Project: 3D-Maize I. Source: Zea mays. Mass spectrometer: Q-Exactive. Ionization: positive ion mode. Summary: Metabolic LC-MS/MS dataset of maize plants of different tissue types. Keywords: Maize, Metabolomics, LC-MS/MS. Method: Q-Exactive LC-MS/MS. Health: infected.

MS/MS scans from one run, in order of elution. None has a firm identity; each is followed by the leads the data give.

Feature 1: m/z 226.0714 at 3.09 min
166.050 <1.000> [C8H8NO3+ (loss of C2H4O2)]
110.060 <0.107> [C6H8NO+]
95.050 <0.107> [C6H7O+]
123.044 <0.100> [C7H7O2+]
167.056 <0.094>
208.064 <0.092>
122.060 <0.090> [C7H8NO+]
138.055 <0.076> [C7H8NO2+ (loss of C3H4O3)]
165.042 <0.055>
170.081 <0.049> [C8H12NO3+ (loss of C2O2)]
180.065 <0.044> [C9H10NO3+ (loss of CH2O2)]
Call: Tentatively HDMBOA, COc1ccc2c(c1)OC(O)C(=O)N2OC (C10H11NO5, [M+H]+).
Candidates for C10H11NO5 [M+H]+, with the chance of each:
- HDMBOA, COc1ccc2c(c1)OC(O)C(=O)N2OC (0.65)
- 4-hydroxy-2,7-dimethoxy-1,4-benzoxazin-3-one, COc1ccc2c(c1)OC(OC)C(=O)N2O (0.04)
- COC(=O)C(=O)Nc1cc(OC)ccc1O (in silico) (0.03)
- something else (0.28)

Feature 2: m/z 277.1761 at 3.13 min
172.097 <1.000> [C8H14NO3+]
87.045 <0.579> [C4H7O2+]
173.102 <0.095>
149.025 <0.049>
158.083 <0.044>
81.071 <0.043>
Call: Best ion formula, uncertain: C12H25N2O5+.

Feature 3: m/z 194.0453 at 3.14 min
166.050 <1.000> [C8H8NO3+ (loss of CO)]
178.050 <0.218>
194.045 <0.172> [C9H8NO4+ (precursor)]
161.060 <0.165>
150.055 <0.158> [C8H8NO2+ (loss of CO2)]
135.044 <0.154> [C8H7O2+ (loss of CHNO2)]
133.065 <0.127>
177.055 <0.127>
167.053 <0.116>
110.060 <0.111> [C6H8NO+ (loss of C3O3)]
105.070 <0.105>
95.050 <0.089> [C6H7O+ (loss of C3HNO3)]
145.028 <0.083>
122.060 <0.066> [C7H8NO+ (loss of C2O3)]
162.063 <0.055>
123.044 <0.053> [C7H7O2+ (loss of C2HNO2)]
135.117 <0.040>
Call: Composition C9H8NO4+; not identified further.
Candidates, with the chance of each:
- DIMBOA, COc1ccc2c(c1)OC(O)C(=O)N2O as [M+H-H2O]+ (0.30)
- 6-methoxy-2-oxo-1,3-benzoxazole-3-carbaldehyde, COc1ccc2c(c1)oc(=O)n2C=O as [M+H]+ (0.05)
- something else (0.65)

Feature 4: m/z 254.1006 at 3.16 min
172.097 <1.000> [C8H14NO3+ (loss of C2H3NaO2)]
87.045 <0.560> [C4H7O2+]
254.100 <0.183> [C10H17NNaO5+ (precursor)]
186.113 <0.139> [C9H16NO3+ (loss of CHNaO2)]
123.117 <0.103> [C9H15+]
196.063 <0.089>
101.061 <0.087>
173.102 <0.084>
81.071 <0.082>
107.087 <0.073>
121.103 <0.066>
109.103 <0.066>
194.082 <0.065> [C10H12NO3+ (loss of H5NaO2)]
135.118 <0.057>
237.153 <0.057>
95.087 <0.056>
191.145 <0.047>
Call: C10H17NNaO5+; most likely C10H17NO5 as [M+Na]+. No structure assigned. Likely class: Carboxylic acids and derivatives. This ion alone may not settle the call.

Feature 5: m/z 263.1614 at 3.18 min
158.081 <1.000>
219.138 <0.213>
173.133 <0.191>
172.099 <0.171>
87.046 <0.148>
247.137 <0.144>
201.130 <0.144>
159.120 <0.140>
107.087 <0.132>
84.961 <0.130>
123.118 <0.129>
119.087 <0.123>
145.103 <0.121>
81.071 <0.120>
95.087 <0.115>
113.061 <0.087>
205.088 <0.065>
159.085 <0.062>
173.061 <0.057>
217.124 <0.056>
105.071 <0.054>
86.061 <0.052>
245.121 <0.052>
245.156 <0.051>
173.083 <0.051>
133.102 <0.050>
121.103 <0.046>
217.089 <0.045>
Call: Best ion formula, uncertain: C11H23N2O5+. This scan alone may not settle the call.

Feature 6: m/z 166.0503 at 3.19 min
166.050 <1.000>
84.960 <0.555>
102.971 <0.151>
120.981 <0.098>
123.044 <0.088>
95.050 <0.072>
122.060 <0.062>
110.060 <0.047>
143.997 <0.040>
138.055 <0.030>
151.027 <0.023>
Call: Composition C8H8NO3+; not identified further. Possibly formed in the source.

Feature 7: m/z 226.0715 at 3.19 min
166.050 <1.000> [C8H8NO3+ (loss of C2H4O2)]
110.060 <0.121> [C6H8NO+]
123.044 <0.109> [C7H7O2+]
95.050 <0.099> [C6H7O+]
208.064 <0.096>
167.056 <0.090>
122.060 <0.080> [C7H8NO+]
138.055 <0.074> [C7H8NO2+ (loss of C3H4O3)]
158.081 <0.050>
165.042 <0.049>
170.081 <0.049> [C8H12NO3+ (loss of C2O2)]
180.065 <0.045> [C9H10NO3+ (loss of CH2O2)]
Call: Tentatively HDMBOA, COc1ccc2c(c1)OC(O)C(=O)N2OC (C10H11NO5, [M+H]+).
Candidates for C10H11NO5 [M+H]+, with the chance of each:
- HDMBOA, COc1ccc2c(c1)OC(O)C(=O)N2OC (0.64)
- 4-hydroxy-2,7-dimethoxy-1,4-benzoxazin-3-one, COc1ccc2c(c1)OC(OC)C(=O)N2O (0.04)
- COC(=O)C(=O)Nc1cc(OC)ccc1O (in silico) (0.03)
- something else (0.29)

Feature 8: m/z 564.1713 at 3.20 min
177.055 <1.000> [C10H9O3+]
207.065 <0.367> [C11H11O4+]
145.029 <0.203> [C9H5O2+]
151.039 <0.149> [C8H7O3+]
175.042 <0.126>
178.059 <0.115>
127.041 <0.078>
321.104 <0.070> [C9H21O12+]
147.046 <0.057>
145.052 <0.051>
119.050 <0.046> [C8H7O+]
Call: Composition C26H30NO13+; not identified further. This scan alone may not settle the call.

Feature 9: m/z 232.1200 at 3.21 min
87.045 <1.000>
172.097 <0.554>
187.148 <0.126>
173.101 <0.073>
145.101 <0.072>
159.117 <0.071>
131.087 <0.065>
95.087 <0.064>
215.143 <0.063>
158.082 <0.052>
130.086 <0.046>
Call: Fragments with one fitting formula: 159.117 C12H15+, 158.082 C7H12NO3+, 87.045 C4H7O2+.

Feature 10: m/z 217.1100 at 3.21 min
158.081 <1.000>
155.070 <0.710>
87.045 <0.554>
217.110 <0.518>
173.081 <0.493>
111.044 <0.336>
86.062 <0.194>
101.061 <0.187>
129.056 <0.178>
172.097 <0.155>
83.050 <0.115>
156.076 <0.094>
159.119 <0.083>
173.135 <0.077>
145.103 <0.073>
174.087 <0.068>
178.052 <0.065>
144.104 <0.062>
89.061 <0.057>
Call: Fragments with one fitting formula: 83.050 C5H7O+.

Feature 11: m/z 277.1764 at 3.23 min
172.097 <1.000> [C8H14NO3+]
87.045 <0.519> [C4H7O2+]
173.102 <0.102>
158.084 <0.055>
149.025 <0.046>
Call: Best ion formula, uncertain: C12H25N2O5+.

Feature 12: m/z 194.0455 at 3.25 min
166.050 <1.000> [C8H8NO3+ (loss of CO)]
178.050 <0.293>
150.055 <0.231> [C8H8NO2+ (loss of CO2)]
135.044 <0.219> [C8H7O2+ (loss of CHNO2)]
161.060 <0.218>
194.045 <0.195> [C9H8NO4+ (precursor)]
133.065 <0.164>
177.055 <0.160>
105.070 <0.141>
145.028 <0.129>
167.053 <0.116>
110.060 <0.114> [C6H8NO+ (loss of C3O3)]
95.050 <0.098> [C6H7O+ (loss of C3HNO3)]
122.060 <0.063> [C7H8NO+ (loss of C2O3)]
162.063 <0.063>
123.044 <0.058> [C7H7O2+ (loss of C2HNO2)]
138.055 <0.049> [C7H8NO2+ (loss of C2O2)]
151.026 <0.041>
135.117 <0.041>
Call: Composition C9H8NO4+; not identified further.
Candidates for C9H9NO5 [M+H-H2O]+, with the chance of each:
- DIMBOA, COc1ccc2c(c1)OC(O)C(=O)N2O (0.30)
- something else (0.70)

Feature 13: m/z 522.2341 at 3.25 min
237.076 <1.000> [C12H13O5+]
191.070 <0.252> [C11H11O3+]
238.079 <0.149>
177.057 <0.136> [C13H7N+•]
149.060 <0.128> [C9H9O2+]
209.081 <0.126> [C11H13O4+]
148.052 <0.079>
121.065 <0.069> [C8H9O+]
131.049 <0.066> [C9H7O+]
163.078 <0.062>
162.031 <0.061>
192.079 <0.058>
181.086 <0.056> [C10H13O3+]
89.060 <0.053> [C4H9O2+]
133.088 <0.050>
127.041 <0.047>
Call: C26H36NO10+; most likely C26H32O10 as [M+NH4]+. No structure assigned. This scan alone may not settle the call.

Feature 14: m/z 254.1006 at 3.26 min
172.097 <1.000> [C8H14NO3+ (loss of C2H3NaO2)]
87.045 <0.565> [C4H7O2+]
254.100 <0.146> [C10H17NNaO5+ (precursor)]
173.100 <0.139>
186.112 <0.129> [C9H16NO3+ (loss of CHNaO2)]
95.086 <0.096> [C7H11+]
101.061 <0.077>
194.081 <0.066> [C10H12NO3+ (loss of H5NaO2)]
81.071 <0.056> [C6H9+]
232.930 <0.054>
119.087 <0.054>
109.102 <0.052> [C8H13+]
196.063 <0.051>
123.118 <0.049> [C9H15+]
107.087 <0.047>
149.133 <0.046>
Call: C10H17NNaO5+; most likely C10H17NO5 as [M+Na]+. No structure assigned. Likely class: Carboxylic acids and derivatives. This ion alone may not settle the call.

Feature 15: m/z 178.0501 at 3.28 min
150.055 <1.000> [C8H8NO2+ (loss of CO)]
152.107 <0.352>
178.052 <0.335> [C9H8NO3+ (precursor)]
151.059 <0.122>
119.049 <0.118> [C8H7O+ (loss of CHNO2)]
145.029 <0.117>
122.062 <0.108>
135.033 <0.089>
165.042 <0.087>
95.050 <0.081> [C6H7O+ (loss of C3HNO2)]
91.056 <0.041>
Call: C9H8NO3+; most likely C9H7NO3 as [M+H]+. No structure assigned. This scan alone may not settle the call.

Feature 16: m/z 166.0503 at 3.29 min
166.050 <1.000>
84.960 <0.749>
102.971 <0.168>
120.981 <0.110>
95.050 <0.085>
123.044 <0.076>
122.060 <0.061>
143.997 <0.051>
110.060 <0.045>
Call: Composition C8H8NO3+; not identified further. Possibly formed in the source. Some main peaks are unassigned, so the spectrum may be mixed.

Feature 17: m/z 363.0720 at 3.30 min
177.055 <1.000> [C10H9O3+]
169.013 <0.763> [C7H5O5+]
145.028 <0.358> [C9H5O2+]
123.008 <0.289>
141.018 <0.212> [C6H5O4+]
178.061 <0.178>
123.117 <0.152>
202.111 <0.127>
81.071 <0.091>
170.018 <0.040>
Call: C17H15O9+; most likely C17H14O9 as [M+H]+. No structure assigned.

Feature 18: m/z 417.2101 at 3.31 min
417.210 <1.000> [C18H34NaO9+ (precursor)]
345.188 <0.854> [C15H30NaO7+ (loss of C3H4O2)]
273.167 <0.371> [C12H26NaO5+]
346.192 <0.180>
274.176 <0.057>
166.052 <0.050>
345.149 <0.038>
167.073 <0.038>
Call: C18H34NaO9+; most likely C18H34O9 as [M+Na]+. No structure assigned. This ion alone may not settle the call.

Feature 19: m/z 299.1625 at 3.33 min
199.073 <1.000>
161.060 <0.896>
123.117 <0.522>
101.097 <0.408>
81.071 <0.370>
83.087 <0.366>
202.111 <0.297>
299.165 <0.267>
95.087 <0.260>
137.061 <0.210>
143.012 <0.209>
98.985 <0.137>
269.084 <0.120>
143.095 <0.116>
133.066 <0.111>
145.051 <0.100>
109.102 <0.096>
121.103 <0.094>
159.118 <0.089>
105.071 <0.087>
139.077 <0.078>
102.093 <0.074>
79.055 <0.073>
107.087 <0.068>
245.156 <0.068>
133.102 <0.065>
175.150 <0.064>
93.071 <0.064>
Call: Tentatively Bis(2-butoxyethyl) hydrogen phosphate, CCCCOCCOP(=O)(O)OCCOCCCC or a related isomer (C12H27O6P, [M+H]+).
